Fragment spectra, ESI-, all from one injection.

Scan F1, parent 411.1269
strong (>30%): 100.004 [C3H2NO3-] 118.051 [C4H8NO3-] 144.030 [C5H6NO4-]
medium (5-30%): 59.014 [C2H3O2- acetate or sugar cross-ring ion] 71.014 [C3H3O2-] 72.009 [C2H2NO2-] 74.025 [C2H4NO2- glycinate] 85.029 [C4H5O2-] 101.024 [C4H5O3-] 113.024 [C5H5O3-] 119.050 [C8H7O-] 161.045 [C6H9O5-] 163.040 [C9H7O3-] 279.145
weak (<5%): 73.029 [C3H5O2-] 89.024 [C3H5O3-]
Likely N6-Threonylcarbamoyladenosine, CC(O)C(NC(=O)Nc1ncnc2c1ncn2C1OC(CO)C(O)C1O)C(=O)O (C15H20N6O8, [M-H]-). Estimated probability 0.82. Energy setting: 27.5.
Ranked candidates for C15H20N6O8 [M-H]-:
- N6-Threonylcarbamoyladenosine, CC(O)C(NC(=O)Nc1ncnc2c1ncn2C1OC(CO)C(O)C1O)C(=O)O (82%)
- not listed (18%)

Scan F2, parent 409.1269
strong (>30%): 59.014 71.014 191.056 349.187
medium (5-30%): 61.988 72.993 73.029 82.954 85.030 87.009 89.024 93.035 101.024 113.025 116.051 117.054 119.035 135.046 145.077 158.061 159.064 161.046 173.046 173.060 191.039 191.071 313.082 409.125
Small ions: 173.046 C7H9O5-, 161.046 C6H9O5-, 145.077 C9H9N2-, 116.051 C8H6N-, 113.025 C5H5O3-, 101.024 C4H5O3-, 93.035 C6H5O-, 89.024 C3H5O3-, 87.009 C3H3O3-, 85.030 C4H5O2-, 73.029 C3H5O2-, 72.993 C2HO3-, 71.014 C3H3O2-, 59.014 C2H3O2-. Often a marker: 161.046 (hexose fragment), 113.025 (hexuronic acid or hexose fragment), 89.024 (lactate); isomers are possible. Energy setting: 27.5.

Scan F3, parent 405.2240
strong (>30%): 61.988 177.034
medium (5-30%): 59.014 [C2H3O2-] 143.046 [C5H7N2O3-] 345.248
weak (<5%): 74.025 [C2H4NO2-] 99.056 [C4H7N2O-] 405.221
Tentative composition C18H33N2O8-. Estimated probability 0.69. Energy setting: 27.5.

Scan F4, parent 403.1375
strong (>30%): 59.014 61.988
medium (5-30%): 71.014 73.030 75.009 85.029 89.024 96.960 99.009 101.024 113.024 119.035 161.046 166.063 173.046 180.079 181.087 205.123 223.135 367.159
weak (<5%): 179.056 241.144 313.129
Small ions: 161.046 C6H9O5-, 113.024 C5H5O3-, 101.024 C4H5O3-, 99.009 C4H3O3-, 89.024 C3H5O3-, 85.029 C4H5O2-, 75.009 C2H3O3-, 73.030 C3H5O2-, 71.014 C3H3O2-, 59.014 C2H3O2-. Often a marker: 113.024 (hexuronic acid or hexose fragment), 89.024 (lactate); isomers are possible. Energy setting: 27.5.

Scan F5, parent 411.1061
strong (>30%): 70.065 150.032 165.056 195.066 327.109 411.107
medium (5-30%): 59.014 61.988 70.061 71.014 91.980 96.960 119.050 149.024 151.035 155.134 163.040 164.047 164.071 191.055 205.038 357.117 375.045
Small ions: 150.032 C6H4N3O2-, 119.050 C8H7O-, 71.014 C3H3O2-, 59.014 C2H3O2-. Energy setting: 27.5.

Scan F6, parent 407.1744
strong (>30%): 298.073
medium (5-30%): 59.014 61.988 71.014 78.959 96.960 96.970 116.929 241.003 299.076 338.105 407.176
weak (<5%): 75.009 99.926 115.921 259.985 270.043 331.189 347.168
Small ions: 71.014 C3H3O2-, 59.014 C2H3O2-. Ranked ion formulas (unconfirmed): C20H28N2O5P- (58% of fragment height); C18H31O8S- (50% of fragment height). Energy setting: 27.5.

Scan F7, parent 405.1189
strong (>30%): 69.035 [C4H5O-] 79.019 [C5H3O-] 107.014 125.024 [C6H5O3-] 151.004 242.058 [C14H10O4-•] 243.066
medium (5-30%): 59.014 [C2H3O2-] 61.988 95.014 [C5H3O2-] 97.029 [C5H5O2-] 108.022 [C6H4O2-•] 109.030 [C6H5O2-] 121.029 [C7H5O2-] 123.009 136.017 137.024 [C7H5O3-] 153.020 [C7H5O4-] 163.040 [C9H7O3-] 177.019 [C9H5O4-] 197.060 285.077 [C16H13O5-] 297.061 405.119 [precursor]
weak (<5%): 133.030 [C8H5O2-] 149.024 [C8H5O3-] 387.276
[M-H]- of C20H22O9; a weak lead is trichocarpin, O=C(OCc1ccccc1)c1cc(O)ccc1OC1OC(CO)C(O)C(O)C1O or something close to it. Class: Organooxygen compounds. Estimated probability 0.52. Energy setting: 27.5.
Ranked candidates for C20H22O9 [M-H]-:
- trichocarpin, O=C(OCc1ccccc1)c1cc(O)ccc1OC1OC(CO)C(O)C(O)C1O (52%)
- not listed (48%)

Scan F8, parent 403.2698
strong (>30%): 59.014 [C2H3O2-]
Ion C21H39O7-, likely [M-H]- of C21H40O7; structure open. Estimated probability 0.87. Energy setting: 27.5.

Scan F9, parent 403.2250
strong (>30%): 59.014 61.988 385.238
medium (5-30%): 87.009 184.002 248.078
Small ions: 87.009 C3H3O3-, 59.014 C2H3O2-. Energy setting: 27.5.

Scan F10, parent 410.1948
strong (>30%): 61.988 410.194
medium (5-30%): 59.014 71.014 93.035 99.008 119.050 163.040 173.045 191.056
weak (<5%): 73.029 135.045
Small ions: 93.035 C6H5O-, 59.014 C2H3O2-. Energy setting: 27.5.

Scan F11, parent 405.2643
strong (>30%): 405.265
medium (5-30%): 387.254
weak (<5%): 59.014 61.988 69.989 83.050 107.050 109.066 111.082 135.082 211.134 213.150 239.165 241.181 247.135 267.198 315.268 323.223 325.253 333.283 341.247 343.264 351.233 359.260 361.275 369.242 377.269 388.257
Ion formula C24H37O5-; adduct and structure open. Energy setting: 27.5.

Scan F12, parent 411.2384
strong (>30%): 75.009 [C2H3O3-] 135.030 [C4H7O5-] 171.102 [C9H15O3-] 275.201 293.212
medium (5-30%): 59.014 [C2H3O2-] 61.988 89.024 [C3H5O3-] 121.102 [C9H13-] 276.205 294.216
weak (<5%): 71.014 [C3H3O2-] 231.211
Ion formula C22H35O7-; adduct and structure open. Estimated probability 0.95. Energy setting: 27.5.

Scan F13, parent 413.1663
strong (>30%): 59.014 [C2H3O2-] 101.024 [C4H5O3-] 221.103 [C9H17O6-] 353.145
medium (5-30%): 71.014 [C3H3O2-] 73.029 [C3H5O2-] 83.014 [C4H3O2-] 85.029 [C4H5O2-] 96.960 113.024 [C5H5O3-] 161.046 [C6H9O5-] 222.106
weak (<5%): 99.009 [C4H3O3-] 231.012 354.148
[M+CH3COO]- of C14H26O10; a weak lead is CCCOC1OC(CO)C(O)C(O)C1OC1OCC(O)C(O)C1O or something close to it. Estimated probability 0.57. Energy setting: 27.5.
Ranked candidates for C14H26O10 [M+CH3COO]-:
- CCCOC1OC(CO)C(O)C(O)C1OC1OCC(O)C(O)C1O (34%)
- CC(C)OC1OC(COC2OCC(O)C(O)C2O)C(O)C(O)C1O (5%)
- CCCOC1OC(COC2OCC(O)C(O)C2O)C(O)C(O)C1O (5%)
- not listed (56%)

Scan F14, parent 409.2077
strong (>30%): 59.014 [C2H3O2-]
medium (5-30%): 191.056 [C7H11O6-]
weak (<5%): 173.045 [C7H9O5-]
Tentative composition C18H33O10-. Estimated probability 0.68. Energy setting: 27.5.

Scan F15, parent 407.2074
strong (>30%): 71.014 [C3H3O2-] 115.004 [C4H3O4-]
medium (5-30%): 291.197 [C18H27O3-] 309.207 [C18H29O4- loss of C4H2O3] 319.228 345.206 363.218 407.208 [precursor]
Ion C22H31O7-, likely [M-H]- of C22H32O7; structure open. Estimated probability 0.85. Energy setting: 27.5.

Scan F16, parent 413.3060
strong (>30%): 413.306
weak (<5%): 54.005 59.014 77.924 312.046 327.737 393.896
Tentative composition C27H41O3-. Energy setting: 27.5.

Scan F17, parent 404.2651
strong (>30%): 59.014 [C2H3O2-]
medium (5-30%): 61.988 294.207 344.244
Tentative composition C20H38NO7-. Estimated probability 0.76. Energy setting: 27.5.

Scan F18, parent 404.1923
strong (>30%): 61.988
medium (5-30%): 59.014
Small ions: 59.014 C2H3O2-. Ranked ion formulas (unconfirmed): C18H30NO9- (81% of fragment height). Energy setting: 27.5.

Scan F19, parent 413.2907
strong (>30%): 59.014 [C2H3O2-]
Ion formula C23H41O6-; adduct and structure open. Estimated probability 0.98. Energy setting: 27.5.

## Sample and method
Species named by the depositors: Broussonetia papyrifera
Mass spectrometer: Q Exactive
Dataset: Reference metabolome of Broussonetia papyrifera, several tissues, redundant spectra removed
